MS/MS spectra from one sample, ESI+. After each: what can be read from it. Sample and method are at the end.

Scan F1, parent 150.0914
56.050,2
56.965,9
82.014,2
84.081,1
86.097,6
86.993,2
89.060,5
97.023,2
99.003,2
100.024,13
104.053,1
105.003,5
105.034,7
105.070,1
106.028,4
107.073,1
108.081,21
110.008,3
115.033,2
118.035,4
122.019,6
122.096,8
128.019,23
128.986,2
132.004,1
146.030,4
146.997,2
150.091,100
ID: Best ion formula, uncertain: C9H12NO+. This scan alone may not settle the call. Retention 2.5 min.

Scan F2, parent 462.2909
57.034,7 (C3H5O+)
59.050,2
70.066,2
75.044,3
87.044,11 (C4H7O2+)
89.060,100 (C4H9O2+)
90.063,2
99.044,2
101.060,14 (C5H9O2+)
103.039,3
107.070,3
119.070,4
126.055,2
131.070,3
133.086,66
134.089,2
138.055,2
145.086,9 (C7H13O3+)
163.096,3
177.112,15 (C8H17O4+)
189.112,2
195.123,3
207.122,2
221.138,2
239.149,2
251.148,2
445.264,10 (C19H41O11+)
447.347,3
ID: Tentatively OCCOCCOCCOCCOCCOCCOCCOCCOCCOCO or a related isomer (C19H40O11, [M+NH4]+). Confidence 0.51. Retention 2.5 min.
Candidates for C19H40O11 [M+NH4]+, with the chance of each: 0.08 OCCOCCOCCOCCOCCOCCOCCOCCOCC(O)CO (in silico); 0.03 OCCOCCOCCOCCOCCOCCOCCOCCOCCOCO; 0.89 not listed

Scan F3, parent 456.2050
70.065,7 (C4H8N+)
81.070,2
84.044,3
84.081,2
85.029,2
89.060,2
93.070,2
98.060,7 (C5H8NO+)
107.086,2
116.071,5 (C5H10NO2+)
129.102,2
138.055,2
144.066,7 (C6H10NO3+)
157.101,3
183.113,2
199.148,2
251.179,7 (C19H23+)
269.190,4 (C19H25O+)
312.232,100 (C21H30NO+)
313.236,9
330.243,42 (C21H32NO2+)
331.245,4
358.238,28 (C22H32NO3+)
359.241,2
376.249,13 (C22H34NO4+)
410.200,60 (C21H32NO5S+)
411.203,6
456.206,65 (C22H34NO7S+ precursor)
ID: Best ion formula, uncertain: C22H34NO7S+. Confidence 0.60. Retention 2.6 min.

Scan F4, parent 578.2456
70.065,40 (C4H8N+)
72.081,5 (C4H10N+)
85.029,2
89.060,6 (C4H9O2+)
116.071,11 (C5H10NO2+)
126.022,7 (C2H8NO3S+)
126.055,6 (C6H8NO2+)
133.086,3
138.055,7 (C7H8NO2+)
141.102,13
161.133,2
162.113,2
169.097,19
169.134,3
170.100,2
195.113,4
213.124,46
214.127,9
233.069,2
266.150,11
294.181,3
337.219,6
337.258,2
365.220,10
366.221,4
403.208,3
481.262,100 (C20H42NaO11+)
482.264,10
ID: Best ion formula, uncertain: C20H45NNaO14S+. Another ion of the same compound would help confirm this. Confidence 0.82. Retention 2.5 min.

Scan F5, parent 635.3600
84.044,11 (C4H6NO+)
87.044,1
89.060,31 (C4H9O2+)
96.044,1
98.060,3
109.028,1
126.055,54 (C6H8NO2+)
127.058,1
133.086,25
138.055,61 (C7H8NO2+)
139.058,2
144.066,12 (C6H10NO3+)
168.066,27 (C8H10NO3+)
169.069,1
177.112,8 (C8H17O4+)
186.076,27 (C8H12NO4+)
204.087,100 (C8H14NO5+)
205.090,4
221.138,1
415.254,15 (C18H39O10+)
416.255,1
447.346,1
ID: Ion C26H55N2O15+, likely [M+NH4]+ of C26H51NO15; structure open. Class: Organooxygen compounds. Confidence 0.89. Retention 2.5 min.
Candidates for C26H51NO15 [M+NH4]+, with the chance of each: 0.17 CC(=O)NC1C(OCCOCCOCCOCCOCCOCCOCCOCCOCCO)OC(CO)C(O)C1O (in silico); 0.83 not listed

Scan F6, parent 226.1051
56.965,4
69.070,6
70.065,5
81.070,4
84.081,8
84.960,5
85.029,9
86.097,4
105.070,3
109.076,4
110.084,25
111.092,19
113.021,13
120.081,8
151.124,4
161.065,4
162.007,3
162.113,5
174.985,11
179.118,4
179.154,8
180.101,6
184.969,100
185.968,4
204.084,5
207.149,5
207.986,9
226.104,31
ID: Ion formula C9H17NNaO4+; adduct and structure open. Another ion of the same compound would help confirm this. Retention 2.5 min.

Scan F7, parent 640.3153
70.065,2 (C4H8N+)
84.044,1
85.028,1
87.044,2 (C4H7O2+)
89.060,25 (C4H9O2+)
90.063,4
97.028,1
126.055,3 (C6H8NO2+)
133.086,14
134.089,3
135.091,1
138.055,12 (C7H8NO2+)
144.066,1
168.065,3 (C8H10NO3+)
177.112,4 (C8H17O4+)
178.116,1
186.076,2 (C8H12NO4+)
204.087,3 (C8H14NO5+)
366.140,1
437.236,36 (C18H38NaO10+)
438.241,3
447.349,1
459.280,1
460.285,2 (C21H43NNaO8+)
542.252,1
640.316,100 (C26H51NNaO15+ precursor)
ID: Ion C26H51NNaO15+, likely [M+Na]+ of C26H51NO15; structure open. Another ion of the same compound would help confirm this. Confidence 0.77. Retention 2.5 min.

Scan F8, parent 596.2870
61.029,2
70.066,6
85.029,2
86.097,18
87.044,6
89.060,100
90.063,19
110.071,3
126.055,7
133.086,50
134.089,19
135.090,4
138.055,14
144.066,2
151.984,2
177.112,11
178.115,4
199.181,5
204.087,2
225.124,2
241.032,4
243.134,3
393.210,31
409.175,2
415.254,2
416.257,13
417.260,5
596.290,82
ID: Precursor loses C8H13NO5 to 393.210. Small ions: 126.055 C6H8NO2+, 89.060 C4H9O2+, 87.044 C4H7O2+, 86.097 C5H12N+, 70.066 C4H8N+. Retention 2.4 min.

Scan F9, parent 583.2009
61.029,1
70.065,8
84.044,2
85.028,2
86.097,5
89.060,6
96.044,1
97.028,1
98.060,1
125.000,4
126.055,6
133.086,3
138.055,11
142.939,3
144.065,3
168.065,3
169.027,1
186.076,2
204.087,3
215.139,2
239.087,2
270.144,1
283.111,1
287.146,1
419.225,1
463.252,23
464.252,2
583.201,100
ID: Small ions: 144.065 C6H10NO3+, 138.055 C7H8NO2+, 89.060 C4H9O2+, 86.097 C5H12N+, 85.028 C4H5O2+, 84.044 C4H6NO+, 70.065 C4H8N+. Retention 2.5 min.

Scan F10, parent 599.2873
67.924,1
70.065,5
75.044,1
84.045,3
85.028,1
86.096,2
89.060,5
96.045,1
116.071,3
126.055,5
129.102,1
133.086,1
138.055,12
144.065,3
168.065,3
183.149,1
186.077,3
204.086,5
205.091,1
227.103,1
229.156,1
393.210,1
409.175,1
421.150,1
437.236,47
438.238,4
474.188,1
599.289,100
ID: Precursor loses C6H10O5 to 437.236. Small ions: 144.065 C6H10NO3+, 126.055 C6H8NO2+, 116.071 C5H10NO2+, 89.060 C4H9O2+, 86.096 C5H12N+, 84.045 C4H6NO+, 70.065 C4H8N+. Retention 2.4 min.

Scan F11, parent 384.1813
72.045,18 (C3H6NO+)
81.070,14 (C6H9+)
87.044,34 (C4H7O2+)
89.060,82
103.039,100 (C4H7O3+)
131.070,12 (C6H11O3+)
131.085,8 (C10H11+)
133.086,43
143.086,11 (C11H11+)
145.101,7 (C11H13+)
147.065,8 (C6H11O4+)
157.101,12 (C12H13+)
177.112,7
195.117,9 (C15H15+)
197.103,8
197.132,11 (C15H17+)
198.102,41
199.148,53 (C15H19+)
205.091,9
209.133,6 (C16H17+)
213.164,20 (C16H21+)
225.164,15 (C17H21+)
251.179,37
268.205,21
269.189,22
286.216,44 (C19H28NO+)
304.226,14 (C19H30NO2+)
384.184,100 (C19H30NO5S+ precursor)
ID: Best ion formula, uncertain: C19H30NO5S+. Confidence 0.67. Retention 2.4 min.
Candidates for C19H29NO5S [M+H]+, with the chance of each: 0.26 CC12CCC3C(C(O)C=C4CC(OS(N)(=O)=O)CCC43C)C1CCC2=O; 0.74 not listed

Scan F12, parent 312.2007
59.050,10 (C3H7O+)
70.065,1
73.065,1
87.044,100 (C4H7O2+)
88.047,2
89.060,85 (C4H9O2+)
90.063,2
103.075,12 (C5H11O2+)
107.070,5 (C4H11O3+)
119.070,4
120.081,6
121.086,3
131.070,32 (C6H11O3+)
133.086,54
134.089,1
147.102,2
163.096,2
166.086,2
175.096,24
177.112,9 (C8H17O4+)
207.123,4 (C9H19O5+)
209.138,7 (C9H21O5+)
219.123,4 (C10H19O5+)
221.138,2
283.175,2
295.175,6 (C13H27O7+)
312.201,29 (C13H30NO7+ precursor)
ID: Ion C13H30NO7+, likely [M+NH4]+ of C13H26O7; structure open. Confidence 0.80. Retention 2.5 min.
Candidates for C13H26O7 [M+NH4]+, with the chance of each: 0.29 COCCOCCOCCOCCOCCC(=O)OC; 0.04 OCCOCCOCCOCCOCCOCC1CO1; 0.04 COCCOCCOCCOCCOCCOCC=O; 0.63 not listed

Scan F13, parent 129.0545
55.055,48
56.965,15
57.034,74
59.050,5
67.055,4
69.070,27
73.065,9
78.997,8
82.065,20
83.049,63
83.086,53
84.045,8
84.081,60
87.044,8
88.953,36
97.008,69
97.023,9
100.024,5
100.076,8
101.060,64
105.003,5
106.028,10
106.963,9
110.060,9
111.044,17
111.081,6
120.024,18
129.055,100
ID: Precursor loses H2O to 111.044, CO to 101.060, CH2O2 to 83.049, C2H2O3 to 55.055. Small ions: 101.060 C5H9O2+, 87.044 C4H7O2+, 84.045 C4H6NO+, 83.049 C5H7O+, 73.065 C4H9O+, 69.070 C5H9+, 67.055 C5H7+, 59.050 C3H7O+, 57.034 C3H5O+, 55.055 C4H7+. Retention 2.5 min.

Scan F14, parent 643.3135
70.065,1
89.060,1
126.055,1
138.055,3
144.066,1
227.103,1
282.730,1
296.370,1
327.026,1
435.336,1
481.262,50 (C20H42NaO11+)
482.265,4
502.687,1
643.315,100 (C26H52NaO16+ precursor)
ID: Best ion formula, uncertain: C26H52NaO16+. This scan alone may not settle the call. Confidence 0.69. Retention 2.6 min.

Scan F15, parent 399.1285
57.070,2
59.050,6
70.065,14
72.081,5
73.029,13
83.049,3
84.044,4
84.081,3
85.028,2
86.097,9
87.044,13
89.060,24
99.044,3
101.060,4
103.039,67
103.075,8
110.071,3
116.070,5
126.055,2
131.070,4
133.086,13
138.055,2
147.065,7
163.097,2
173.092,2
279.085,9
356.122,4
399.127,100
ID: Probably not a sample metabolite as such: magnesium adduct ion, MgC18H21N3O6+. Confidence 0.53. Retention 2.5 min.

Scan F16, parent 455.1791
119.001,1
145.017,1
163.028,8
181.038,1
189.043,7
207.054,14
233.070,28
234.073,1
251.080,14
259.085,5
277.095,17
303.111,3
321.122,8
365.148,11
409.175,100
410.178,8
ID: Reads as metal adduct ion. Confidence 0.56. Retention 2.4 min.

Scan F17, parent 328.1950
59.050,2
70.065,6
73.029,30 (C3H5O2+)
86.097,2
87.044,7 (C4H7O2+)
89.060,100 (C4H9O2+)
90.063,5
103.075,2
107.070,2
117.054,2
133.086,53
134.089,3
136.076,4
177.112,13 (C8H17O4+)
182.050,17
183.053,4
184.046,2
195.123,2
205.091,2
205.108,2
208.029,23
209.032,7
210.024,3
215.139,2
239.149,2
283.175,21 (C12H27O7+)
284.178,1
311.170,3
ID: Likely O=COCCOCCOCCOCCOCCOCCO (C13H26O8, [M+NH4]+). Class: Carboxylic acids and derivatives. Confidence 0.73. Retention 2.4 min.
Candidates for C13H26O8 [M+NH4]+, with the chance of each: 0.73 O=COCCOCCOCCOCCOCCOCCO; 0.27 not listed

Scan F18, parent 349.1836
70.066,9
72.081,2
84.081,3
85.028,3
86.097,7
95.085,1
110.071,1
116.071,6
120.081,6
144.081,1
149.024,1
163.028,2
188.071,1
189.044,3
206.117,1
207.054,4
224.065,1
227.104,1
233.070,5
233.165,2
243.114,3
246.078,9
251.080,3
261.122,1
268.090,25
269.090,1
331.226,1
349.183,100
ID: Small ions: 144.081 C10H10N+, 120.081 C8H10N+, 116.071 C5H10NO2+, 86.097 C5H12N+, 85.028 C4H5O2+, 84.081 C5H10N+, 72.081 C4H10N+, 70.066 C4H8N+. Retention 2.6 min.

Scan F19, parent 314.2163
59.050,77 (C3H7O+)
60.053,1
70.065,3
72.081,1
73.065,1
86.097,2
87.044,3
89.060,77 (C4H9O2+)
90.063,2
103.075,100 (C5H11O2+)
104.079,3
105.033,1
107.070,2
127.087,2
133.086,43
134.089,2
147.102,27 (C7H15O3+)
149.060,8 (C9H9O2+)
177.112,10
188.070,1
209.139,2
231.054,2
234.094,1
253.164,2
255.113,4
273.004,1
297.190,34 (C13H29O7+)
298.193,2
ID: Likely hexaethylene glycol monomethyl ether, COCCOCCOCCOCCOCCOCCO (C13H28O7, [M+NH4]+). Class: Organooxygen compounds. Confidence 0.78. Retention 2.4 min.
Candidates for C13H28O7 [M+NH4]+, with the chance of each: 0.78 hexaethylene glycol monomethyl ether, COCCOCCOCCOCCOCCOCCO; 0.22 not listed

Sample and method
Organism or sample type: Homo sapiens
Instrument: Q Exactive
Study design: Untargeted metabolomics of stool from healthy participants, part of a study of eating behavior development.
This injection: material: stool; method: C18 RP-UHPLC, Q Exactive, positive mode; extract: ethanol-water (9:1); clinical group: healthy
Project: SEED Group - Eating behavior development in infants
